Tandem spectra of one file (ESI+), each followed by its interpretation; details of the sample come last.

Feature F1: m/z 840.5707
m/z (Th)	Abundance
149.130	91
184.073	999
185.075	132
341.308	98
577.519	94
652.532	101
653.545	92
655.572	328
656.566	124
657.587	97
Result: C46H83NO10P+; most likely C46H82NO10P as [M+H]+. No structure assigned. Retention 11.0 min.
Assigned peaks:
  577.519 = C37H69O4+

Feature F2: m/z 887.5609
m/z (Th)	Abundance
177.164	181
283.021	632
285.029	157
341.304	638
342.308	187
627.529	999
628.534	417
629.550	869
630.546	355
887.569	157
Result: Tentatively the lipid PI 38:4 (C47H83O13P, [M+H]+). Retention 11.8 min.
Assigned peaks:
  177.164 = C13H21+
  285.029 = C15H10O4P+
  341.304 = C21H41O3+
  629.550 = C41H73O4+
  887.569 = C47H84O13P+ (precursor)

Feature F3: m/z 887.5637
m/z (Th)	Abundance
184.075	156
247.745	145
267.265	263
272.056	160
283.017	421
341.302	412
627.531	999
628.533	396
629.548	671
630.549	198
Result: Probably PI 38:4, C47H83O13P, as [M+H]+. Retention 10.2 min.
Assigned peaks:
  341.302 = C21H41O3+
  627.531 = C41H71O4+
  629.548 = C41H73O4+

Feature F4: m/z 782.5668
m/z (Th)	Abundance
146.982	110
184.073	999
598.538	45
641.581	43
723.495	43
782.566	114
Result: C44H81NO8P+; most likely C44H80NO8P as [M+H]+. No structure assigned. Retention 11.3 min.
Assigned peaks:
  598.538 = C36H72NO5+
  723.495 = C41H72O8P+ (C3H9N lost)
  782.566 = C44H81NO8P+ (precursor)

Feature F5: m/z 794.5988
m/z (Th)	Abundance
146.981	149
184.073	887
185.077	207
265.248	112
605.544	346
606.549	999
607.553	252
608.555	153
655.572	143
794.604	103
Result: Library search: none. No confident formula. Retention 12.2 min.

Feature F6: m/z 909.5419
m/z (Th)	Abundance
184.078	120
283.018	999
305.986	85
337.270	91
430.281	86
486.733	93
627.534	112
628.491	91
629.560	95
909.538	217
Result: Probably PI 38:4, C47H83O13P, as [M+Na]+. Retention 11.0 min.
Assigned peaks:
  283.018 = C6H13NaO9P+
  337.270 = C19H38NaO3+
  909.538 = C47H83NaO13P+ (precursor)

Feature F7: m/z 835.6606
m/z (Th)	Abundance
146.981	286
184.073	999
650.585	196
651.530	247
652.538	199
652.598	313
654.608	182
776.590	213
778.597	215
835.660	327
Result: Ion formula probably C47H93N2NaO6P+. This scan alone may not settle the call. Retention 12.1 min.
Assigned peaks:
  776.590 = C44H84NNaO6P+ (C3H9N lost)
  835.660 = C47H93N2NaO6P+ (precursor)

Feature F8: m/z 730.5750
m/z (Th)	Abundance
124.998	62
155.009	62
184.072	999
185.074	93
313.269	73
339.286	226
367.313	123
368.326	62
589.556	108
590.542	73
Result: Ion formula probably C41H81NO7P+. Class: Glycerophospholipids. Retention 10.3 min.
Assigned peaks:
  155.009 = C3H8O5P+
  339.286 = C21H39O3+
  589.556 = C39H73O3+

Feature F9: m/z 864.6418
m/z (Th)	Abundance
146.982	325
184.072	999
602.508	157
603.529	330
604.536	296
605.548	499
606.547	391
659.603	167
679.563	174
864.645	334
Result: Tentatively the lipid PC 42:5 (C50H90NO8P, [M+H]+). Retention 12.3 min.
Assigned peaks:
  603.529 = C39H71O4+
  604.536 = C35H75NO4P+
  605.548 = C39H73O4+
  864.645 = C50H91NO8P+ (precursor)

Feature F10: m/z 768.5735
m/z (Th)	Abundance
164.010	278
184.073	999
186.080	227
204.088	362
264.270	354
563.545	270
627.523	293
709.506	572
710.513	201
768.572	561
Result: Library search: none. No confident formula. Retention 11.2 min.

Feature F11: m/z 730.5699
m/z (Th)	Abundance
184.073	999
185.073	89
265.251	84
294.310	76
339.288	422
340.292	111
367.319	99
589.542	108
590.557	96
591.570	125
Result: Ion formula probably C41H81NO7P+. Retention 11.4 min.
Assigned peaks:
  265.251 = C18H33O+
  339.288 = C21H39O3+
  367.319 = C23H43O3+
  590.557 = C35H77NO3P+
  591.570 = C39H75O3+

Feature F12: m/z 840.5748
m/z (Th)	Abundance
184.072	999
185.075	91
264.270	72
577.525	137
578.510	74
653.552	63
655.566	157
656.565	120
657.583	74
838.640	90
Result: Tentatively the lipid PS 40:4 (C46H82NO10P, [M+H]+). Retention 11.5 min.
Assigned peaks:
  578.510 = C36H68NO4+
  653.552 = C43H73O4+
  655.566 = C43H75O4+
  657.583 = C43H77O4+

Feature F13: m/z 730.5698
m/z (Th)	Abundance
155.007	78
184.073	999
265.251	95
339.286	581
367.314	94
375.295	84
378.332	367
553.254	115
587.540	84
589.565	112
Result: Ion formula probably C41H81NO7P+. Retention 10.5 min.
Assigned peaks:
  265.251 = C18H33O+
  339.286 = C21H39O3+
  378.332 = C24H44NO2+
  587.540 = C39H71O3+
  589.565 = C36H78O3P+

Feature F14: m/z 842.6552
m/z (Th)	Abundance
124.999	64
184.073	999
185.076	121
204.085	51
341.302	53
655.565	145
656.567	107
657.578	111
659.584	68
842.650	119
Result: Tentatively the lipid PC 40:2 (C48H92NO8P, [M+H]+). Retention 11.6 min.
Assigned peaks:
  124.999 = C2H6O4P+
  204.085 = C8H14NO5+
  341.302 = C21H41O3+
  656.567 = C39H79NO4P+
  657.578 = C43H77O4+

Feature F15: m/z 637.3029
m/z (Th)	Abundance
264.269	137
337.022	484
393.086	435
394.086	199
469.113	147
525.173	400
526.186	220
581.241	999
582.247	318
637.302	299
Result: Ion formula probably C33H51O8P2+. Retention 11.7 min.
Chance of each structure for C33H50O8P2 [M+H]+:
  CC(C)(C)c1ccc(OP2(=O)OCC3(CO2)COP(=O)(Oc2ccc(C(C)(C)C)cc2C(C)(C)C)OC3)c(C(C)(C)C)c1 0.47
  other 0.53
Assigned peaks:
  337.022 = C11H15O8P2+
  393.086 = C15H23O8P2+
  469.113 = C21H27O8P2+
  526.186 = C25H36O8P2+•
  581.241 = C29H43O8P2+ (C4H8 lost)
  637.302 = C33H51O8P2+ (precursor)

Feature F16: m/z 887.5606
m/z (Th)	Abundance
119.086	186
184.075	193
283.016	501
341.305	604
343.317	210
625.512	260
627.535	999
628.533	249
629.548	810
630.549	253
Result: C47H84O13P+; most likely C47H83O13P as [M+H]+. No structure assigned. Retention 11.2 min.
Assigned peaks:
  119.086 = C9H11+
  283.016 = C15H8O4P+
  341.305 = C21H41O3+
  343.317 = C21H43O3+
  627.535 = C41H71O4+
  629.548 = C41H73O4+

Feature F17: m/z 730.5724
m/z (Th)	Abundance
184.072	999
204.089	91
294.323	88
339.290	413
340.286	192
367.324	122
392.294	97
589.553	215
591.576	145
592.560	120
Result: Ion formula probably C41H81NO7P+. Retention 10.8 min.
Assigned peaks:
  339.290 = C21H39O3+
  340.286 = C20H38NO3+
  367.324 = C26H41N+•
  589.553 = C39H73O3+

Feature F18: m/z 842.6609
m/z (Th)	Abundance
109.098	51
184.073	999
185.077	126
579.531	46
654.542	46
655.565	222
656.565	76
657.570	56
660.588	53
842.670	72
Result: Probably PC 40:2, C48H92NO8P, as [M+H]+. Retention 11.3 min.
Assigned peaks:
  579.531 = C37H71O4+
  654.542 = C35H77NO7P+
  660.588 = C42H78NO4+
  842.670 = C48H93NO8P+ (precursor)

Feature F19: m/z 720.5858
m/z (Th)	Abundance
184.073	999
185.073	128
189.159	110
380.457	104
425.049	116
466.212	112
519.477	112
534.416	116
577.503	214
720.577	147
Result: Ion formula probably C40H83NO7P+. Retention 10.2 min.

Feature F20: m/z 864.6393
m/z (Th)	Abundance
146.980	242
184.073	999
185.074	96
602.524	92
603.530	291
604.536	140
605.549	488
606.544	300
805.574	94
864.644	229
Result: C50H91NO8P+; most likely C50H90NO8P as [M+H]+. No structure assigned. This scan alone may not settle the call. Retention 12.2 min.
Assigned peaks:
  602.524 = C35H73NO4P+
  603.530 = C39H71O4+
  605.549 = C39H73O4+
  606.544 = C38H72NO4+
  805.574 = C47H82O8P+ (C3H9N lost)
  864.644 = C50H91NO8P+ (precursor)

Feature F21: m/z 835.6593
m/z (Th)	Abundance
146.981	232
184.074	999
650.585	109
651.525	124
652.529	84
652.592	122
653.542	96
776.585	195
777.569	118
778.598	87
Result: Ion formula C47H93N2NaO6P+; adduct and structure open. This scan alone may not settle the call. Retention 12.2 min.
Assigned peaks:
  146.981 = C2H5NaO4P+
  776.585 = C44H84NNaO6P+ (C3H9N lost)

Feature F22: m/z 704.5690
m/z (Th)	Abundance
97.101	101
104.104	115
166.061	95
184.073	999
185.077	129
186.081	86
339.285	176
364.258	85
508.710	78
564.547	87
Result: Tentatively the lipid SM 33:2;O2 (C38H75N2O6P, [M+NH4]+). Retention 10.5 min.
Assigned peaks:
  97.101 = C7H13+
  339.285 = C21H39O3+
  564.547 = C35H70N3O2+

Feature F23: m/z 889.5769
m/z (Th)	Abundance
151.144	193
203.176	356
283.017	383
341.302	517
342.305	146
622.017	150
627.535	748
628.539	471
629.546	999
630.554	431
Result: Probably PI 38:3, C47H85O13P, as [M+H]+. Retention 10.6 min.
Assigned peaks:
  283.017 = C15H8O4P+
  341.302 = C21H41O3+
  627.535 = C41H71O4+
  628.539 = C41H72O4+•
  629.546 = C41H73O4+
  630.554 = C41H74O4+•

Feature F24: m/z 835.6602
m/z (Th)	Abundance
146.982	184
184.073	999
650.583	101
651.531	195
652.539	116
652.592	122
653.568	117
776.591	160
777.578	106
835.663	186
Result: Ion formula probably C47H93N2NaO6P+. This scan alone may not settle the call. Retention 12.1 min.
Assigned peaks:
  146.982 = C2H5NaO4P+
  776.591 = C44H84NNaO6P+ (C3H9N lost)
  835.663 = C47H93N2NaO6P+ (precursor)

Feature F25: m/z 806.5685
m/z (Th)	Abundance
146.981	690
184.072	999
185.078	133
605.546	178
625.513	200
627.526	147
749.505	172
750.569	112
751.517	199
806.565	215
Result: Tentatively the lipid PC 38:6 (C46H80NO8P, [M+H]+). Retention 12.1 min.
Assigned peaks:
  605.546 = C39H73O4+
  749.505 = C43H74O8P+ (C3H7N lost)
  751.517 = C42H74NO8P+•
  806.565 = C46H81NO8P+ (precursor)

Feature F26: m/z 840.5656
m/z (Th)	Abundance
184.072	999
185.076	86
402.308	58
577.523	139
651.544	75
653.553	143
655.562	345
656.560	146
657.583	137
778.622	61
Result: Ion formula probably C46H83NO10P+. This scan alone may not settle the call. Retention 11.0 min.
Assigned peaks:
  577.523 = C40H67NO+•
  651.544 = C40H76O4P+
  653.553 = C43H73O4+
  655.562 = C43H75O4+
  656.560 = C42H74NO4+
  657.583 = C43H77O4+

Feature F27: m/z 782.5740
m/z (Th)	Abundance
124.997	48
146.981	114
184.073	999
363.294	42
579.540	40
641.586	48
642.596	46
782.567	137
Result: C44H81NO8P+; most likely C44H80NO8P as [M+H]+. No structure assigned. This scan alone may not settle the call. Retention 11.7 min.
Assigned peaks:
  641.586 = C43H77O3+
  782.567 = C44H81NO8P+ (precursor)

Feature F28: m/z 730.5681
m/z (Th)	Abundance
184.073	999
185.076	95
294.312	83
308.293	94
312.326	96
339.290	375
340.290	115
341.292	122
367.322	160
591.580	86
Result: Ion formula probably C41H81NO7P+. This scan alone may not settle the call. Retention 10.8 min.
Assigned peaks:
  308.293 = C20H38NO+
  312.326 = C20H42NO+

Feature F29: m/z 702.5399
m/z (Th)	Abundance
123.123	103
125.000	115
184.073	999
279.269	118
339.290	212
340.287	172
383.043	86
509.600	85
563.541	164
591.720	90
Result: Ion formula probably C39H77NO7P+. Class: Glycerophospholipids. Retention 10.7 min.
Assigned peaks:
  125.000 = C2H6O4P+
  279.269 = C19H35O+
  563.541 = C37H71O3+

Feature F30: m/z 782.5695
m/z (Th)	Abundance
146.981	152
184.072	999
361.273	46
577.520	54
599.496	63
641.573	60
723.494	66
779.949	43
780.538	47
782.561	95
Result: Probably PC 36:4, C44H80NO8P, as [M+H]+. Retention 11.6 min.
Assigned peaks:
  361.273 = C23H37O3+
  723.494 = C41H72O8P+ (C3H9N lost)
  782.561 = C44H81NO8P+ (precursor)

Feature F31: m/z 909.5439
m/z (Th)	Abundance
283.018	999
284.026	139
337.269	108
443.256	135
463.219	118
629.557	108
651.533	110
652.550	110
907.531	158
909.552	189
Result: C47H83NaO13P+; most likely C47H83O13P as [M+Na]+. No structure assigned. Retention 10.9 min.
Assigned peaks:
  337.269 = C19H38NaO3+
  909.552 = C47H83NaO13P+ (precursor)

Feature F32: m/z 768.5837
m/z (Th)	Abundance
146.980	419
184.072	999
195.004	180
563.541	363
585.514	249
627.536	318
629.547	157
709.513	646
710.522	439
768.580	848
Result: Ion formula probably C42H84NNaO7P+. Retention 12.1 min.
Assigned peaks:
  146.980 = C2H5NaO4P+
  627.536 = C41H71O4+
  709.513 = C39H75NaO7P+ (C3H9N lost)
  768.580 = C42H84NNaO7P+ (precursor)

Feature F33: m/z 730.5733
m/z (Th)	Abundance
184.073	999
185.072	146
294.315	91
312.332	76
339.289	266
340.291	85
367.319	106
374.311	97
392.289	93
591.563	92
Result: Ion formula probably C41H81NO7P+. Retention 10.6 min.
Assigned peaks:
  294.315 = C20H40N+
  339.289 = C21H39O3+
  367.319 = C23H43O3+
  392.289 = C20H43NO4P+

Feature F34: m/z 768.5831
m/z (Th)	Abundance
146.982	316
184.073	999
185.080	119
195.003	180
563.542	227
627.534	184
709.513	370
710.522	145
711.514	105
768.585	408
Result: Ion formula probably C42H84NNaO7P+. This scan alone may not settle the call. Retention 12.1 min.
Assigned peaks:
  185.080 = C9H13O4+
  195.003 = C3H9NaO6P+
  709.513 = C39H75NaO7P+ (C3H9N lost)
  768.585 = C42H84NNaO7P+ (precursor)

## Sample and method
Organism listed for the study: Mus musculus
MS platform: maXis
Preparation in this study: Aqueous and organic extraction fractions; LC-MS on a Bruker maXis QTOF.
Study design: Control mouse dataset with aqueous (A) and organic (B) extraction fractions of numbered samples, plus chow, stool, control and QC samples. Runs are triplicate injections of each sample.
Data set: Mouse dataset
Repository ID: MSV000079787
